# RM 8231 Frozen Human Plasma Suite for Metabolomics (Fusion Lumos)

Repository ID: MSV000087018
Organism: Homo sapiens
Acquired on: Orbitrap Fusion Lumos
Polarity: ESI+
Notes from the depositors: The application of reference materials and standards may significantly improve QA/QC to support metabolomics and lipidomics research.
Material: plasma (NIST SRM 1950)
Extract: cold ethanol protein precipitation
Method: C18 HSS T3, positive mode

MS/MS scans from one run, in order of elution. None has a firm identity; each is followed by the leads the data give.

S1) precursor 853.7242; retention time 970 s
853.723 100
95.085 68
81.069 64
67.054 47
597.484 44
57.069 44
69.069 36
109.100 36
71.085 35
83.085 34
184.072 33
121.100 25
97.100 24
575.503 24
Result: Low-mass fragments fit 121.100 C9H13+, 109.100 C8H13+, 97.100 C7H13+, 95.085 C7H11+, 83.085 C6H11+, 81.069 C6H9+, 71.085 C5H11+, 69.069 C5H9+, 67.054 C5H7+, 57.069 C4H9+. No formula scored well. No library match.

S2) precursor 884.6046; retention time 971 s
884.602 100 C46H87NNaO13+ precursor
365.104 27 C14H21O11+
722.551 23
347.094 22 C12H20NaO10+
95.085 8 C7H11+
81.069 8 C6H9+
67.054 5 C5H7+
203.052 4 C6H12NaO6+
109.100 4 C8H13+
57.069 4 C4H9+
69.069 4 C5H9+
305.082 4 C10H18NaO9+
83.085 4 C6H11+
185.041 3 C6H10NaO5+
Result: Ion C46H87NNaO13+, likely [M+Na]+ of C46H87NO13; structure open. Class: Sphingolipids. (p = 0.80)

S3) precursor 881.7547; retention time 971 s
264.268 100
881.754 62 C55H102NaO6+ precursor
279.038 41
95.085 35 C7H11+
599.499 31
69.069 28 C5H9+
81.069 26 C6H9+
83.085 24 C6H11+
577.518 23
67.054 22 C5H7+
57.069 21 C4H9+
450.789 20
109.100 18 C8H13+
71.085 17 C5H11+
Result: The ion is C55H102NaO6+. Class: Glycerolipids. This scan alone may not settle the call. (p = 0.92)

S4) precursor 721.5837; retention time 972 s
184.073 100 C5H15NO4P+
540.474 64 C36H62NO2+ loss of C3H20NO5P
86.096 48 C5H12N+
146.981 34
185.076 30
664.465 25
186.077 11
124.999 7 C2H6O4P+
60.080 6 C3H10N+
71.073 5
500.480 3
87.099 3
Result: Ion formula probably C39H82N2O7P+. (p = 0.61)

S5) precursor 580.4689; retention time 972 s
104.106 100 C5H14NO+
184.073 21 C5H15NO4P+
86.096 12 C5H12N+
580.470 10 C31H67NO6P+ precursor
124.999 6 C2H6O4P+
60.080 5 C3H10N+
57.069 5 C4H9+
71.085 4 C5H11+
Result: Ion C31H67NO6P+, likely [M+H]+ of C31H66NO6P; structure open. Class: Glycerophospholipids. (p = 0.97)

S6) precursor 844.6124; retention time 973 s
264.268 100 C18H34N+
265.271 82
266.275 27
252.268 12 C17H34N+
282.278 9 C18H36NO+
253.271 9
283.282 7
85.028 6 C4H5O2+
184.073 5
81.069 5 C6H9+
82.064 4 C5H8N+
522.515 4
67.054 4
95.085 4
Result: Tentatively the lipid Hex2Cer 34:1;O2 (C46H87NO13, [M+H-H2O]+). (p = 0.54)

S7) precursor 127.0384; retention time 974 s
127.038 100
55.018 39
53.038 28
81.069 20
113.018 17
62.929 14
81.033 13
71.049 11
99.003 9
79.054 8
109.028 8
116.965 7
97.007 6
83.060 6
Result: The ion is C6H7O3+. This scan alone may not settle the call.

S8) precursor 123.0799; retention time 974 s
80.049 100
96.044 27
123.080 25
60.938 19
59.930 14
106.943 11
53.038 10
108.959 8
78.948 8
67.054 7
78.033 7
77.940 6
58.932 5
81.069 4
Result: Ion formula probably C8H11O+. This scan alone may not settle the call. Some main peaks are unassigned, so the spectrum may be mixed.

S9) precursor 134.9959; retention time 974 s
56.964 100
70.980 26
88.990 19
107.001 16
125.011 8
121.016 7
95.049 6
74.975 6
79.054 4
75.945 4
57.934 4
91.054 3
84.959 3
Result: Reads as calcium adduct ion (CaC2H7O4+). (p = 0.93)

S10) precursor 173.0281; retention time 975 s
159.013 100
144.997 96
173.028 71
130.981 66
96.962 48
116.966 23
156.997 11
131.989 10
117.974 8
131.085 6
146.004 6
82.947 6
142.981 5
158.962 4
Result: Likely inorganic or metal-containing ion. This scan alone may not settle the call. (p = 0.78)

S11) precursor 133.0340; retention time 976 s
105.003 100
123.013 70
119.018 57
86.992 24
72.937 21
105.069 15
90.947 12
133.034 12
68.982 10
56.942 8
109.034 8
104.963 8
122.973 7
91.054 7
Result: Reads as magnesium adduct ion (MgC3H9O4+). (p = 0.97)

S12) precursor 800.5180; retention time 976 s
184.073 100
146.981 86 C2H5NaO4P+
86.096 78 C5H12N+
617.451 54
57.070 20 C4H9+
95.085 15 C7H11+
81.070 15 C6H9+
71.085 13 C5H11+
67.054 11 C5H7+
185.076 11
109.101 10 C8H13+
85.101 9 C6H13+
741.444 9 C41H67NaO8P+ loss of C3H9N
91.054 9 C7H7+
Result: Ion formula probably C44H76NNaO8P+. Class: Glycerophospholipids. (p = 0.77)

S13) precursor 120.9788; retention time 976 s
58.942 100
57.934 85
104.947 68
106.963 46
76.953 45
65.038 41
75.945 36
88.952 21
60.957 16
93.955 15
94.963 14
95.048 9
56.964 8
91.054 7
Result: Likely inorganic or metal-containing ion. (p = 0.80)

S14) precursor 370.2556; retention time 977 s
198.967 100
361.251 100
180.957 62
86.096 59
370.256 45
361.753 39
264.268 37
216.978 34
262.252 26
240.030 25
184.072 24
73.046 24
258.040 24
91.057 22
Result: Ion formula probably C20H36NO5+. Some main peaks are unassigned, so the spectrum may be mixed.

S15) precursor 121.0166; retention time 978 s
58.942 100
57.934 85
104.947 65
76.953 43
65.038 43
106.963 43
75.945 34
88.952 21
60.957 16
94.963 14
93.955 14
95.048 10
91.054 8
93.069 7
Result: Likely inorganic or metal-containing ion. (p = 0.80)

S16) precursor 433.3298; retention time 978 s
71.085 100 C5H11+
121.064 77 C8H9O+
57.070 71 C4H9+
85.101 67 C6H13+
149.023 56 C8H5O3+
307.093 28
124.999 20
165.091 19 C10H13O2+
209.116 13 C12H17O3+
93.069 10 C7H9+
247.206 8
169.026 7
98.983 6
147.080 5 C10H11O+
Result: Tentatively CCCCCCCCCCOC(=O)c1ccccc1C(=O)OCCC(C)CC(C)(C)C or a related isomer (C27H44O4, [M+H]+). Class: Benzene and substituted derivatives. (p = 0.52)

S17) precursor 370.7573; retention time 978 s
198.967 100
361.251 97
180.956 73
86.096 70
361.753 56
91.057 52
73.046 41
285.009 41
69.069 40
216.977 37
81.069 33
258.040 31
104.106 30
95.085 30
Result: Low-mass fragments fit 104.106 C5H14NO+, 95.085 C7H11+, 86.096 C5H12N+, 81.069 C6H9+, 69.069 C5H9+. No formula scored well. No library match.

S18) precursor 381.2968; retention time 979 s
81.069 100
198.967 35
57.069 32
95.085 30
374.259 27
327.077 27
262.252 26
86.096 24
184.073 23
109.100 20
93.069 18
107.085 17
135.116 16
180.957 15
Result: Low-mass fragments fit 135.116 C10H15+, 109.100 C8H13+, 107.085 C8H11+, 95.085 C7H11+, 93.069 C7H9+, 86.096 C5H12N+, 81.069 C6H9+, 57.069 C4H9+. No formula scored well. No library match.

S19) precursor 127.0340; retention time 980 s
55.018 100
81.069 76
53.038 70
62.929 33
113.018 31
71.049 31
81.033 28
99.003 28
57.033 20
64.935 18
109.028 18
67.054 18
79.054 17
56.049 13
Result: Mass differences fit C2H4 to 99.003. Low-mass fragments fit 53.038 C4H5+. No formula scored well. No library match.

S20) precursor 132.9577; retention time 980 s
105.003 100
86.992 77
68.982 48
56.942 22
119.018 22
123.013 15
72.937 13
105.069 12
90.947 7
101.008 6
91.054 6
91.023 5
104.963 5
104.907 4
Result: Mass differences fit C2H4O2 to 72.937. No formula scored well. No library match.

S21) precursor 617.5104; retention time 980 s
617.509 100 C39H69O5+ precursor
95.085 21 C7H11+
81.069 18 C6H9+
67.054 16 C5H7+
109.100 12 C8H13+
69.069 11 C5H9+
135.116 10 C10H15+
71.085 10 C5H11+
55.054 9 C4H7+
83.085 9 C6H11+
97.100 9 C7H13+
57.070 8 C4H9+
319.226 7
121.101 7 C9H13+
Result: Ion formula probably C39H69O5+. (p = 0.70)

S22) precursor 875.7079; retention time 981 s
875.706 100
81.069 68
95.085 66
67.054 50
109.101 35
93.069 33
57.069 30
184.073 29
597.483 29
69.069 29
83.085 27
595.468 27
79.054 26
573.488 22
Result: Low-mass fragments fit 109.101 C8H13+, 95.085 C7H11+, 93.069 C7H9+, 83.085 C6H11+, 81.069 C6H9+, 79.054 C6H7+, 69.069 C5H9+, 67.054 C5H7+, 57.069 C4H9+. No formula scored well. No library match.

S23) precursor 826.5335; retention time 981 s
146.981 100 C2H5NaO4P+
86.096 63 C5H12N+
184.073 55
643.471 44
95.085 26 C7H11+
81.069 26 C6H9+
67.054 23 C5H7+
69.069 15 C5H9+
57.069 14 C4H9+
93.069 12 C7H9+
83.085 11 C6H11+
109.101 11 C8H13+
71.085 11 C5H11+
91.054 11 C7H7+
Result: Ion C46H78NNaO8P+, likely [M+Na]+ of C46H78NO8P; structure open. Class: Glycerophospholipids. (p = 0.80)

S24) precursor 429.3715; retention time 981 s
165.091 100 C10H13O2+
429.374 23 C29H49O2+ precursor
57.070 20 C4H9+
163.111 18 C11H15O+
359.030 17
91.057 17
205.122 14 C13H17O2+
73.046 13
71.085 12 C5H11+
191.106 12 C12H15O2+
177.091 12 C11H13O2+
149.096 11 C10H13O+
167.055 11
219.138 9 C14H19O2+
Result: Ion formula probably C29H49O2+. (p = 0.58).
Possible structures (probability): Cc1c(C)c2c(c(C)c1O)C=CC(C)(CCCC(C)CCCC(C)CCCC(C)C)O2 as [M+H]+, p=0.14; Cc1c(C)c2c(c(C)c1O)CCC(C)(CCCC(C)CCCC(C)CCCC(C)(C)O)O2 as [M+H-H2O]+, p=0.09; none of these, p=0.77

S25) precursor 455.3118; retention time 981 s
455.311 100 C27H44NaO4+ precursor
375.250 29
315.155 5 C17H24NaO4+ loss of C10H20
329.171 4 C18H26NaO4+ loss of C9H18
146.980 2
171.005 2
376.250 1
437.204 1
147.988 1
427.026 1
329.132 1
189.015 1
347.933 1
Result: Tentatively 2-O-(8-methylnonyl) 1-O-nonyl benzene-1,2-dicarboxylate, CCCCCCCCCOC(=O)c1ccccc1C(=O)OCCCCCCCC(C)C or a related isomer (C27H44O4, [M+Na]+). Class: Benzene and substituted derivatives. (p = 0.51).
Possible structures for C27H44O4 [M+Na]+ (probability): 2-O-decyl 1-O-nonyl benzene-1,2-dicarboxylate, CCCCCCCCCCOC(=O)c1ccccc1C(=O)OCCCCCCCCC, p=0.30; CC(C)CCCCCCCOC(=O)c1ccccc1C(=O)OCCCCCCC(C)C, p=0.10; 2-O-(8-methylnonyl) 1-O-nonyl benzene-1,2-dicarboxylate, CCCCCCCCCOC(=O)c1ccccc1C(=O)OCCCCCCCC(C)C, p=0.06; none of these, p=0.54

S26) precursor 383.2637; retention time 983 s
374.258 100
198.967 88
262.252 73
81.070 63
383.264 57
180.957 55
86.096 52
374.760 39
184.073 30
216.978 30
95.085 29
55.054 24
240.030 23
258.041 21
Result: Low-mass fragments fit 95.085 C7H11+, 86.096 C5H12N+, 81.070 C6H9+, 55.054 C4H7+. No formula scored well. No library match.

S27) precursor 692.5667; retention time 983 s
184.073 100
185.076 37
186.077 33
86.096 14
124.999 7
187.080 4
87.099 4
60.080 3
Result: Low-mass fragments fit 86.096 C5H12N+. Formula candidates: C37H79N3O6P+ (score 0.08, explains 86%). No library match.

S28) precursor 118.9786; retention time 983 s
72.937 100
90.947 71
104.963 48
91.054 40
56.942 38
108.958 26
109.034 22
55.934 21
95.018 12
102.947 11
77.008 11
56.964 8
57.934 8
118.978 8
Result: Likely inorganic or metal-containing ion. (p = 0.80)

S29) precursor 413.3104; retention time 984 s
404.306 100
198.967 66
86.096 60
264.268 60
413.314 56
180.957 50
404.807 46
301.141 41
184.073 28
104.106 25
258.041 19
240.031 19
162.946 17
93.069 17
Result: Low-mass fragments fit 104.106 C5H14NO+, 93.069 C7H9+, 86.096 C5H12N+. No formula scored well. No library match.
